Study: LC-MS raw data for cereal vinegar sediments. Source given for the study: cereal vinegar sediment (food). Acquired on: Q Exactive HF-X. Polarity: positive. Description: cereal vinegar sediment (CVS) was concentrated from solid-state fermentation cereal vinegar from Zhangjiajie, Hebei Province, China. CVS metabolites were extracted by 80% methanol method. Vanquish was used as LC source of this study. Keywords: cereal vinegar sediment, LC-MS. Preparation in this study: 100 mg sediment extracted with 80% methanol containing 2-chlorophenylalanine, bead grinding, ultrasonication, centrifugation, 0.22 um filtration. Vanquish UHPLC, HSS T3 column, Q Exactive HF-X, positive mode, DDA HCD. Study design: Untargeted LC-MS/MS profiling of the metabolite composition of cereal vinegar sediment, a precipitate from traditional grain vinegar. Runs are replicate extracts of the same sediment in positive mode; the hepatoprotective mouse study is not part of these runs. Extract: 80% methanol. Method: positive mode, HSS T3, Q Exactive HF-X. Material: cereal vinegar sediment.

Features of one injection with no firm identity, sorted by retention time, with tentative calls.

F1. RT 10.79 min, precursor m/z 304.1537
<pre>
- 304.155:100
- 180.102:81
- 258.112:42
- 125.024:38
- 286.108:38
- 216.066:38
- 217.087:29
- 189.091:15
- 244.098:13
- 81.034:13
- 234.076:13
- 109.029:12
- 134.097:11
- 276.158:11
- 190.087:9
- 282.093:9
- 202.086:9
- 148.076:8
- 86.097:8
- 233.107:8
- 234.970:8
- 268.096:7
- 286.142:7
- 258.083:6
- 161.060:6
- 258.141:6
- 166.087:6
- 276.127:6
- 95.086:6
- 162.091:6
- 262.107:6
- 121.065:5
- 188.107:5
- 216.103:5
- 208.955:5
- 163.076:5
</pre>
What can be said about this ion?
Ion formula probably C17H22NO4+. This ion alone may not settle the call. Estimated probability 0.60.
Peak assignments: 304.155 C17H22NO4+ (precursor); 244.098 C14H14NO3+ loss of C3H8O; 234.076 C12H12NO4+ loss of C5H10; 217.087 C13H13O3+ loss of C4H9NO; 216.103 C13H14NO2+ loss of C4H8O2; 216.066 C12H10NO3+ loss of C5H12O; 190.087 C11H12NO2+; 189.091 C12H13O2+; 180.102 C10H14NO2+; 166.087 C9H12NO2+; 163.076 C10H11O2+; 161.060 C10H9O2+; 148.076 C9H10NO+; 134.097 C9H12N+; 125.024 C6H5O3+; 121.065 C8H9O+; 109.029 C6H5O2+; 95.086 C7H11+; 86.097 C5H12N+; 81.034 C5H5O+

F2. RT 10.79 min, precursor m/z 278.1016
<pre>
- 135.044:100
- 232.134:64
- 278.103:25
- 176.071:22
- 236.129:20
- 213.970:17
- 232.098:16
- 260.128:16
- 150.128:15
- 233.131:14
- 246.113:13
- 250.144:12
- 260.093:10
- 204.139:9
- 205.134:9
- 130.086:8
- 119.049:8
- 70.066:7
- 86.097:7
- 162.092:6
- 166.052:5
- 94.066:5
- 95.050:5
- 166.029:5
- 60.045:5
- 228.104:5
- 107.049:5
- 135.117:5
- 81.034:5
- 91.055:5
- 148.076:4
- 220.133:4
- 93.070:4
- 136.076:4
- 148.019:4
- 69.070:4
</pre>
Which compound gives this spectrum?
Mass differences fit H2O to 260.093, CH2O2 to 232.098. Low-mass fragments fit 95.050 C6H7O+, 94.066 C6H8N+, 86.097 C5H12N+, 70.066 C4H8N+.

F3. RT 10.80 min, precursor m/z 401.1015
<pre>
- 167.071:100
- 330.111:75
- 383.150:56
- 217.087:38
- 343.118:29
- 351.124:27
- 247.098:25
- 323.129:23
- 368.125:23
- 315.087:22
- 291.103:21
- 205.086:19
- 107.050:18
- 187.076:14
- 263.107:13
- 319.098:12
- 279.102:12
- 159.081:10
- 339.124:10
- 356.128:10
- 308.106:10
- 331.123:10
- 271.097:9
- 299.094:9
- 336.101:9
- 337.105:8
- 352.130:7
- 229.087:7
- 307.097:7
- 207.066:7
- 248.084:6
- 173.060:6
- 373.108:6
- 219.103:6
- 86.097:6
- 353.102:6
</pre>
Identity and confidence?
Probably not a sample metabolite as such: calcium adduct ion, CaC18H21N2O6+. Estimated probability 0.60.

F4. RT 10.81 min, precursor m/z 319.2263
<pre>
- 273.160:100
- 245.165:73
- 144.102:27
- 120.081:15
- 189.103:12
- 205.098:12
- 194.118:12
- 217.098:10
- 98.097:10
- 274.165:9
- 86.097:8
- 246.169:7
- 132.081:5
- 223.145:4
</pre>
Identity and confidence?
Low-mass fragments fit 98.097 C6H12N+, 86.097 C5H12N+.

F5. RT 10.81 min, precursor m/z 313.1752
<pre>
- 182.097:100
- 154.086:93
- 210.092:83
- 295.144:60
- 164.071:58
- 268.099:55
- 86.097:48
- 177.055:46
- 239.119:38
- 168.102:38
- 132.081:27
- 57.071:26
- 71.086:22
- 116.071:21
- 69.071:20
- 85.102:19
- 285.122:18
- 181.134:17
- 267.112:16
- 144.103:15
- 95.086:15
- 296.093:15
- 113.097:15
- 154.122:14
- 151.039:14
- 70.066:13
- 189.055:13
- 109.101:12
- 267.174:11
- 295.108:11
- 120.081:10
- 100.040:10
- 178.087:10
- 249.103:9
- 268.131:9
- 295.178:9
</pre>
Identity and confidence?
Mass differences fit C5H8O4 to 181.134. Low-mass fragments fit 154.086 C8H12NO2+, 151.039 C8H7O3+, 144.103 C7H14NO2+, 132.081 C9H10N+, 120.081 C8H10N+, 116.071 C5H10NO2+, 113.097 C7H13O+, 109.101 C8H13+, 100.040 C4H6NO2+, 95.086 C7H11+, 86.097 C5H12N+, 85.102 C6H13+, 71.086 C5H11+, 70.066 C4H8N+, 69.071 C5H9+. Often a marker: 86.097 (leucine or isoleucine immonium); isomers are possible. Ranked ion formulas (unconfirmed): C15H25N2O5+ (score 0.24, explains 74%).

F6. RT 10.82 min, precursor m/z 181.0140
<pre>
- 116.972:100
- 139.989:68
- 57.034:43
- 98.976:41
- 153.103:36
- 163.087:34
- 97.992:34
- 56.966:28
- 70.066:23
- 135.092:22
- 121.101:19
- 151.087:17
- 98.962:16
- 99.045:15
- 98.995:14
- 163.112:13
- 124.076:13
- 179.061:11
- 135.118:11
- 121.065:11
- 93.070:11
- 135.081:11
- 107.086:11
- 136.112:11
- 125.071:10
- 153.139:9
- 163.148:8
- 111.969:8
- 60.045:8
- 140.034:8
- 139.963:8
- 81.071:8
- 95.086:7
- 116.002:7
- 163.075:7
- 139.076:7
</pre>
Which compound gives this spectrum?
Unknown.

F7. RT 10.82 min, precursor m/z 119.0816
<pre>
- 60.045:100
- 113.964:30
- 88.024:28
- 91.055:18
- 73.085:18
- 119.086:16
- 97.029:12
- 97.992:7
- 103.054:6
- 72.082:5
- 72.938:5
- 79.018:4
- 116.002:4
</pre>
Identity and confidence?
Ion formula probably C4H11N2O2+. This ion alone may not settle the call.

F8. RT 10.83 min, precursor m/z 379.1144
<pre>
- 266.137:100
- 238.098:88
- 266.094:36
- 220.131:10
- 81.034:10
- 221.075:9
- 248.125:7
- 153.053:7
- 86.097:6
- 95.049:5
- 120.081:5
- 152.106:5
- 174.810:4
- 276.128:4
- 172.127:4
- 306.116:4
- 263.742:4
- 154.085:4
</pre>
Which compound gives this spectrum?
Low-mass fragments fit 120.081 C8H10N+, 95.049 C6H7O+, 86.097 C5H12N+, 81.034 C5H5O+.

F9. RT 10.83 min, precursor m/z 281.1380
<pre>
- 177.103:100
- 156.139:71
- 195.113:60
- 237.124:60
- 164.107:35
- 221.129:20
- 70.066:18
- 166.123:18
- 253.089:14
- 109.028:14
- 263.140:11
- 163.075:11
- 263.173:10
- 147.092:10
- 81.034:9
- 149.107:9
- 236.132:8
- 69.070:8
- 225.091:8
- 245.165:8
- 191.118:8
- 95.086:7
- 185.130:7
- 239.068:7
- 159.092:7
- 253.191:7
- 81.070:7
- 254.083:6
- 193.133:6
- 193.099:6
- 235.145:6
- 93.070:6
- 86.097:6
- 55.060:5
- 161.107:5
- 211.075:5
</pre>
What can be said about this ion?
Low-mass fragments fit 164.107 C10H14NO+, 159.092 C10H11N2+, 147.092 C9H11N2+, 109.028 C6H5O2+, 95.086 C7H11+, 93.070 C7H9+, 86.097 C5H12N+, 81.070 C6H9+, 81.034 C5H5O+, 70.066 C4H8N+, 69.070 C5H9+. Often a marker: 70.066 (proline immonium); isomers are possible.

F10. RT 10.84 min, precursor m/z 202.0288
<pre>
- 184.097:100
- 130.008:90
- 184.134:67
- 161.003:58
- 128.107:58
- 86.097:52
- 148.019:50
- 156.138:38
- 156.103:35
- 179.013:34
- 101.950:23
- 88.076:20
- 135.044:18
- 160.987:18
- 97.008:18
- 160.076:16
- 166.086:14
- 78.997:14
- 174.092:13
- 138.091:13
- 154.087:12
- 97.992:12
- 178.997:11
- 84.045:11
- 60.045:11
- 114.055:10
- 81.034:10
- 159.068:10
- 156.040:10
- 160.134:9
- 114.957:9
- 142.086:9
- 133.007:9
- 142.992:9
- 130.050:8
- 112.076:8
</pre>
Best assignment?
Low-mass fragments fit 114.055 C5H8NO2+, 84.045 C4H6NO+, 81.034 C5H5O+, 60.045 C2H6NO+.

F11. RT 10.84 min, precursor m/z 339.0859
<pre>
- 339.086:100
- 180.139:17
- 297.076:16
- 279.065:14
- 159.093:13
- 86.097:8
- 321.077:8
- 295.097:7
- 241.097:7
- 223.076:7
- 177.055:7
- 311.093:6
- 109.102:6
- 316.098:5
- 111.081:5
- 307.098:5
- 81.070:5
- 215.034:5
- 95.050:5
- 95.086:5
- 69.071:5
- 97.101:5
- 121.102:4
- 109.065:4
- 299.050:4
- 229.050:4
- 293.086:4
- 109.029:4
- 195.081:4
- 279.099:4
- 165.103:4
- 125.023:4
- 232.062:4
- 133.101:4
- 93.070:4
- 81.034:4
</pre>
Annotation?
Mass differences fit H2O to 321.077, C2H2O to 297.076, CO2 to 295.097, C2H4O2 to 279.065. Low-mass fragments fit 165.103 C9H13N2O+, 159.093 C10H11N2+, 133.101 C10H13+, 125.023 C6H5O3+, 121.102 C9H13+, 111.081 C7H11O+, 109.102 C8H13+, 109.065 C7H9O+, 109.029 C6H5O2+, 97.101 C7H13+, 95.086 C7H11+, 95.050 C6H7O+, 93.070 C7H9+, 86.097 C5H12N+, 81.070 C6H9+, 81.034 C5H5O+, 69.071 C5H9+. Often a marker: 159.093 (tryptophan immonium), 86.097 (leucine or isoleucine immonium); isomers are possible. Ranked ion formulas (unconfirmed): C11H19N2O8S+ (score 0.47, explains 86%).

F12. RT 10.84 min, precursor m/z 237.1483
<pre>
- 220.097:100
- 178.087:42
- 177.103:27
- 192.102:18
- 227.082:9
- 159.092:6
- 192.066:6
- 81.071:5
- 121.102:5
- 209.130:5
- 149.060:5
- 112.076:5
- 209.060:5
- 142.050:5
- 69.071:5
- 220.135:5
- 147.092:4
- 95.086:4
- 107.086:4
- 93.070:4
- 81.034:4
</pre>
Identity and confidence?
Ion formula probably C14H21O3+. Some main peaks are unassigned, so the spectrum may be mixed.

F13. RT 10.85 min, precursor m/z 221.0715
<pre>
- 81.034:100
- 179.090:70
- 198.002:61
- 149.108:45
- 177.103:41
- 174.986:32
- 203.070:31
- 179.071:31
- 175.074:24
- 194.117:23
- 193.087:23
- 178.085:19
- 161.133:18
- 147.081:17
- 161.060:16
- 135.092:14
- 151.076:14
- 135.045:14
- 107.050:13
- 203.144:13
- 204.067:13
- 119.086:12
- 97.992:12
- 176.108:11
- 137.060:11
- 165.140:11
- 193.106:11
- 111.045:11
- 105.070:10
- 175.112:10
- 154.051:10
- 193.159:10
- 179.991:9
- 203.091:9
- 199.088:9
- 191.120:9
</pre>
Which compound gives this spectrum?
Low-mass fragments fit 119.086 C9H11+, 105.070 C8H9+, 81.034 C5H5O+.

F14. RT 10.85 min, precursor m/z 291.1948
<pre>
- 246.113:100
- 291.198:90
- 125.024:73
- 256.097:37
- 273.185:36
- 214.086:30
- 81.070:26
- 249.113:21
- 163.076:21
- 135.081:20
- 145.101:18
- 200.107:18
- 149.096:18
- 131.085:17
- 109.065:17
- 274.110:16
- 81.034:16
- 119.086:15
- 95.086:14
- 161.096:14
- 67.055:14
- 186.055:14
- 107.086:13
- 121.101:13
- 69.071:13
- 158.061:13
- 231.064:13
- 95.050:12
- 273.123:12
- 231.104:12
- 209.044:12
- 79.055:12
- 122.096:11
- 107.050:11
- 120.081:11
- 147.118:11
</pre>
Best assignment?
Mass differences fit H2O to 273.185. Low-mass fragments fit 147.118 C11H15+, 145.101 C11H13+, 135.081 C9H11O+, 125.024 C6H5O3+, 121.101 C9H13+, 119.086 C9H11+, 107.086 C8H11+, 107.050 C7H7O+, 95.086 C7H11+, 95.050 C6H7O+, 81.070 C6H9+, 81.034 C5H5O+, 79.055 C6H7+, 67.055 C5H7+.

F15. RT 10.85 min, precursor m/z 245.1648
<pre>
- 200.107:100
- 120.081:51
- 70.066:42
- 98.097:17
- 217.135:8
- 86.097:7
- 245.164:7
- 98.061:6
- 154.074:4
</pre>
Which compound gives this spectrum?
Ion formula probably C15H21N2O+. Estimated probability 0.84.
Peak assignments: 245.164 C15H21N2O+ (precursor); 217.135 C13H17N2O+ loss of C2H4; 200.107 C13H14NO+ loss of C2H7N; 120.081 C8H10N+; 98.097 C6H12N+; 98.061 C5H8NO+; 86.097 C5H12N+; 70.066 C4H8N+

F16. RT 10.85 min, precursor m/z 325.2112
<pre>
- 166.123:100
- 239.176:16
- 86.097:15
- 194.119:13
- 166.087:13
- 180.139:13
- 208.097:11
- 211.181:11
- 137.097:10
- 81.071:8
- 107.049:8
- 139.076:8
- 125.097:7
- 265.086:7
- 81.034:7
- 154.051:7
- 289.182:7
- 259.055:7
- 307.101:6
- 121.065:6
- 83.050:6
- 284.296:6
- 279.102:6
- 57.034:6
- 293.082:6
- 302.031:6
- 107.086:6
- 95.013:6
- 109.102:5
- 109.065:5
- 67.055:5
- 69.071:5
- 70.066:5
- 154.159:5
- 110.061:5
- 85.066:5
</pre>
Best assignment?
Low-mass fragments fit 166.123 C10H16NO+, 139.076 C8H11O2+, 137.097 C9H13O+, 125.097 C8H13O+, 121.065 C8H9O+, 109.102 C8H13+, 109.065 C7H9O+, 107.086 C8H11+, 107.049 C7H7O+, 95.013 C5H3O2+, 86.097 C5H12N+, 83.050 C5H7O+, 81.071 C6H9+, 81.034 C5H5O+, 67.055 C5H7+. Ranked ion formulas (unconfirmed): C17H29N2O4+ (score 0.17, explains 80%).
